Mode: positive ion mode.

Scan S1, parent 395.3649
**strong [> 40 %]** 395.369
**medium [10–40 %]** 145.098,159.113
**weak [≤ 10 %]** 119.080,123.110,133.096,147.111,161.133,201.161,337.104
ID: Best ion formula, uncertain: C29H47+. A better scan would help confirm this. It comes off at 6.5 min.

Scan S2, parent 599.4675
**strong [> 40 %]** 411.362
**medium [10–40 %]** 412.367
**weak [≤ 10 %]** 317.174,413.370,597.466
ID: C38H63O5+; most likely C38H62O5 as [M+H]+. No structure assigned. Estimated probability 0.73. It comes off at 6.6 min.
Possible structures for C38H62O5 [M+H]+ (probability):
- CCC(CCC(C)C1CCC2C3C(=O)C=C4CC(OC(=O)CCCCCCCC(=O)O)CCC4(C)C3CCC12C)C(C)C (in silico) (0.15)
- not listed (0.85)
Peaks:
- 317.174 C19H25O4+
- 411.362 C29H47O+

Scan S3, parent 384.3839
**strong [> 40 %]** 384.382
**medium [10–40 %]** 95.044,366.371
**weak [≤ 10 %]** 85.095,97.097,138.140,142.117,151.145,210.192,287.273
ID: Best ion formula, uncertain: C24H50NO2+. It comes off at 6.4 min.

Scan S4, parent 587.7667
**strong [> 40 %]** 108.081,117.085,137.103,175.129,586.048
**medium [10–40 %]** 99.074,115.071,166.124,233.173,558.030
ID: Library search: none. Formula: undetermined. By mass alone: 108.081 C7H10N+. It comes off at 6.9 min.

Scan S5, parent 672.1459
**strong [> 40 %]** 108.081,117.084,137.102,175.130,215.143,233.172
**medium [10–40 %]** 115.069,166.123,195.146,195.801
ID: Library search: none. Formula: undetermined. By mass alone: 108.081 C7H10N+. It comes off at 6.2 min.

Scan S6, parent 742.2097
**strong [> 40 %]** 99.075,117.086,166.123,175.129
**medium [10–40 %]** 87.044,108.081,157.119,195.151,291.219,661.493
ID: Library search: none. Formula: undetermined. By mass alone: 166.123 C10H16NO+, 108.081 C7H10N+, 87.044 C4H7O2+. It comes off at 6.8 min.

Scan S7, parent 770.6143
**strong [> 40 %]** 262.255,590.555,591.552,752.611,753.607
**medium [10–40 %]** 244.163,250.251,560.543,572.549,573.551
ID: Probably HexCer 38:2;O3, C44H83NO9, as [M+H]+. Estimated probability 0.75. It comes off at 6.9 min.
Peaks:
- 250.251 C17H32N+
- 262.255 C18H32N+
- 560.543 C37H70NO2+
- 591.552 C42H71O+

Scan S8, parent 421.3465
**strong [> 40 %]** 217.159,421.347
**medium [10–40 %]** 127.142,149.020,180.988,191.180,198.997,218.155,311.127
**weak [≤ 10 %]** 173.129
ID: Best ion formula, uncertain: C30H45O+. A better scan would help confirm this. It comes off at 6.2 min.

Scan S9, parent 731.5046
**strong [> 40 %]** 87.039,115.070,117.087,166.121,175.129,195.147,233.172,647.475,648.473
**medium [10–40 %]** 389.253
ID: Best ion formula, uncertain: C41H73NaO7P+. Another ion of the same compound would help confirm this. It comes off at 6.1 min.

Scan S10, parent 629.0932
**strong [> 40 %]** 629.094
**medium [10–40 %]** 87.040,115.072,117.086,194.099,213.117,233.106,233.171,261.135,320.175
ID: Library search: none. Formula: undetermined. It comes off at 7.2 min.

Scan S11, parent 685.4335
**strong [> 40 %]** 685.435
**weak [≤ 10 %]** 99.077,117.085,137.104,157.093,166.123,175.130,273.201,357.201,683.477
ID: The ion is C42H63NaO4P+. Another ion of the same compound would help confirm this. It comes off at 6.4 min.

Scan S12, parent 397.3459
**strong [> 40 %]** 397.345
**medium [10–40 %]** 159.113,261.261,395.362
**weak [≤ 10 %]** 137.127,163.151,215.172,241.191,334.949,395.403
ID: Best ion formula, uncertain: C28H45O+. A better scan would help confirm this. It comes off at 6.8 min.

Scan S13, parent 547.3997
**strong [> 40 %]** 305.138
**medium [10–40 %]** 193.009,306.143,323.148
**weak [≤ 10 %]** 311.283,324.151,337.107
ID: C33H55O6+; most likely C33H54O6 as [M+H]+. No structure assigned. Class: Benzene and substituted derivatives. Estimated probability 0.95. It comes off at 7.2 min.
Possible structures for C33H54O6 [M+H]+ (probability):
- Tris(2-ethylhexyl)trimellitate, CCCCC(CC)COC(=O)c1ccc(C(=O)OCC(CC)CCCC)c(C(=O)OCC(CC)CCCC)c1 (0.27)
- trioctyl benzene-1,2,4-tricarboxylate, CCCCCCCCOC(=O)c1ccc(C(=O)OCCCCCCCC)c(C(=O)OCCCCCCCC)c1 (0.19)
- tris(6-methylheptyl) benzene-1,2,4-tricarboxylate, CC(C)CCCCCOC(=O)c1ccc(C(=O)OCCCCCC(C)C)c(C(=O)OCCCCCC(C)C)c1 (0.05)
- trioctan-2-yl benzene-1,2,4-tricarboxylate, CCCCCCC(C)OC(=O)c1ccc(C(=O)OC(C)CCCCCC)c(C(=O)OC(C)CCCCCC)c1 (0.04)
- not listed (0.45)
Peaks:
- 305.138 C17H21O5+
- 323.148 C17H23O6+

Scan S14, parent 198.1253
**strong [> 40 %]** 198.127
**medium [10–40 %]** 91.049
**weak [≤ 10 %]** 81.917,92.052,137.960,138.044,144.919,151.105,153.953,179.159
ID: The ion is C14H16N+. A better scan would help confirm this. It comes off at 7.5 min.

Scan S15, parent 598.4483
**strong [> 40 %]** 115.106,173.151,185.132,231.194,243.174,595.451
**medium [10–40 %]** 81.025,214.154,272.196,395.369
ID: Best ion formula, uncertain: C30H64NO10+. A better scan would help confirm this. Some main peaks are unassigned, so the spectrum may be mixed. It comes off at 6.3 min.

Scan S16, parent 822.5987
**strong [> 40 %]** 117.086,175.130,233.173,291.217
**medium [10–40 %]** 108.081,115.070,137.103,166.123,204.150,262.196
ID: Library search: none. Formula: undetermined. By mass alone: 166.123 C10H16NO+, 108.081 C7H10N+. It comes off at 6.5 min.

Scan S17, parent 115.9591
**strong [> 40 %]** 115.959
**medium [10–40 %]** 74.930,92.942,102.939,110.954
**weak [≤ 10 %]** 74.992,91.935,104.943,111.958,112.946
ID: Likely inorganic or metal-containing ion. Estimated probability 0.80. It comes off at 7.5 min.

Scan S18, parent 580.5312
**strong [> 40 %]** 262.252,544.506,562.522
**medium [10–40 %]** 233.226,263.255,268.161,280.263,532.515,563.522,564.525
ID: Probably Cer 36:2;O3, C36H69NO4, as [M+H]+. Estimated probability 0.75. It comes off at 7.1 min.
Peaks:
- 233.226 C17H29+
- 262.252 C18H32N+
- 280.263 C18H34NO+
- 544.506 C36H66NO2+
- 562.522 C36H68NO3+

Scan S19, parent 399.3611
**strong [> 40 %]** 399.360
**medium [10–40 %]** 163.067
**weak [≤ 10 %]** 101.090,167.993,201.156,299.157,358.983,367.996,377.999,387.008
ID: Best ion formula, uncertain: C28H47O+. A better scan would help confirm this. It comes off at 7.0 min.

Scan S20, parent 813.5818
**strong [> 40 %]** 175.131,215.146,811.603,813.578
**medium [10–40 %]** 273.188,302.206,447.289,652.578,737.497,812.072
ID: Best ion formula, uncertain: C47H83NaO7P+. Another ion of the same compound would help confirm this. It comes off at 6.4 min.

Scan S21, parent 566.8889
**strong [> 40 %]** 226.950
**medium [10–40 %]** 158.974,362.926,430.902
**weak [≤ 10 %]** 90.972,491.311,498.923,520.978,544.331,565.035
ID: Likely inorganic or metal-containing ion. A better scan would help confirm this. Estimated probability 0.76. It comes off at 7.5 min.

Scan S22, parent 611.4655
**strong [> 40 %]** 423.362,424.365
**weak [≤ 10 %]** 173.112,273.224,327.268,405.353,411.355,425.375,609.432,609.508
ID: C39H63O5+; most likely C39H62O5 as [M+H]+. No structure assigned. A better scan would help confirm this. Estimated probability 0.81. It comes off at 6.2 min.
Peaks:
- 327.268 C23H35O+
- 423.362 C30H47O+
- 425.375 C30H49O+

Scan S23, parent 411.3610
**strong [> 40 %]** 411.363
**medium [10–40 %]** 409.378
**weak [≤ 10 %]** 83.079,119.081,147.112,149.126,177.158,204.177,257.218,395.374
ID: Best ion formula, uncertain: C29H47O+. A better scan would help confirm this. It comes off at 6.6 min.

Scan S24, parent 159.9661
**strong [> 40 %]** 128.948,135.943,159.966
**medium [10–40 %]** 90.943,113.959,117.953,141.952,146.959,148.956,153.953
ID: Likely inorganic or metal-containing ion. A better scan would help confirm this. Estimated probability 0.78. It comes off at 7.6 min.

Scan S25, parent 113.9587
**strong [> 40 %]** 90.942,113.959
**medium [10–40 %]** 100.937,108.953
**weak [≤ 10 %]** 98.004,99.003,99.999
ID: Likely inorganic or metal-containing ion. A better scan would help confirm this. Estimated probability 0.71. It comes off at 7.5 min.

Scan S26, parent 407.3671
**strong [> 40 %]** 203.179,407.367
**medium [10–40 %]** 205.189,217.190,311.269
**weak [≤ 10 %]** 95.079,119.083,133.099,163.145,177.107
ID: The ion is C30H47+. A better scan would help confirm this. It comes off at 6.4 min.

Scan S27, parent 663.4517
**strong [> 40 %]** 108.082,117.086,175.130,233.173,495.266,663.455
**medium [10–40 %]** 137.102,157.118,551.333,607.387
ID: The ion is C42H64O4P+. A better scan would help confirm this. Some main peaks are unassigned, so the spectrum may be mixed. It comes off at 6.3 min.

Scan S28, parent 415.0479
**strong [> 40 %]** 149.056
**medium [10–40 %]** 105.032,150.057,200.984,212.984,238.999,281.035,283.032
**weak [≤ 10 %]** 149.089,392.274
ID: Best ion formula, uncertain: C15H16ClN4O6S+. Estimated probability 0.56. It comes off at 7.6 min.
Possible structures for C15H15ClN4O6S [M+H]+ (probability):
- CCOC(=O)c1ccccc1S(=O)(=O)NC(=O)Nc1nc(Cl)cc(OC)n1 (0.47)
- not listed (0.53)
Peaks:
- 105.032 C7H5O+
- 149.056 C4H9N2O4+

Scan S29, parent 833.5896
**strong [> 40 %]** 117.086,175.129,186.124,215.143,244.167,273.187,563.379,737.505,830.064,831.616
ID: Best ion formula, uncertain: C48H83NO8P+. The selected precursor is its M+1 isotope peak. It comes off at 6.5 min.

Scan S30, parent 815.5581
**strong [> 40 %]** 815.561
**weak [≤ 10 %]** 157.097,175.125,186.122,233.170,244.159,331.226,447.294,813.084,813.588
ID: Best ion formula, uncertain: C46H81NaO8P+. Another ion of the same compound would help confirm this. It comes off at 6.4 min.

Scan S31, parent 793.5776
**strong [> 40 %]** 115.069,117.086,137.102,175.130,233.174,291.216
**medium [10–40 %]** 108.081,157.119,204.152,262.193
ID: Best ion formula, uncertain: C44H83NaO8P+. Another ion of the same compound would help confirm this. It comes off at 6.3 min.

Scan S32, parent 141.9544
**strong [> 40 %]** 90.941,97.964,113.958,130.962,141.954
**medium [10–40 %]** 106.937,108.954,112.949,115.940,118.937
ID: Likely inorganic or metal-containing ion. Estimated probability 0.80. It comes off at 7.6 min.

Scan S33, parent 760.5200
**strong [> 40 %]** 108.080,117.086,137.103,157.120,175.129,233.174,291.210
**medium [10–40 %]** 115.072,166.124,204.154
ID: Best ion formula, uncertain: C42H76NNaO7P+. Another ion of the same compound would help confirm this. It comes off at 6.3 min.

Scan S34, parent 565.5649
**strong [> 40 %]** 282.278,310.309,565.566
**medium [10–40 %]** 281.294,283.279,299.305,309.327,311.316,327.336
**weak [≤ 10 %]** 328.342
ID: [M+H]+ of C36H72N2O2; probably N-[2-(hexadecanoylamino)ethyl]octadecanamide, CCCCCCCCCCCCCCCCCC(=O)NCCNC(=O)CCCCCCCCCCCCCCC or a near isomer. Class: Fatty Acyls. Estimated probability 0.72. It comes off at 7.4 min.
Possible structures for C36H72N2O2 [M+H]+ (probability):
- N-[2-(hexadecanoylamino)ethyl]octadecanamide, CCCCCCCCCCCCCCCCCC(=O)NCCNC(=O)CCCCCCCCCCCCCCC (0.72)
- not listed (0.28)
Peaks:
- 281.294 C18H37N2+
- 282.278 C18H36NO+
- 299.305 C18H39N2O+
- 309.327 C20H41N2+
- 310.309 C20H40NO+
- 327.336 C20H43N2O+
- 565.566 C36H73N2O2+ (precursor)

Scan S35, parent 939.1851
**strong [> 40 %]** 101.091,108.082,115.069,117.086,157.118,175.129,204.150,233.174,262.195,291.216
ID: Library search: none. Formula: undetermined. By mass alone: 108.082 C7H10N+. It comes off at 7.4 min.

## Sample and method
Organism: Homo sapiens
Instrument: maXis
Clinical group: healthy
Material: skin
Data set: DrugMetabolism
Accession: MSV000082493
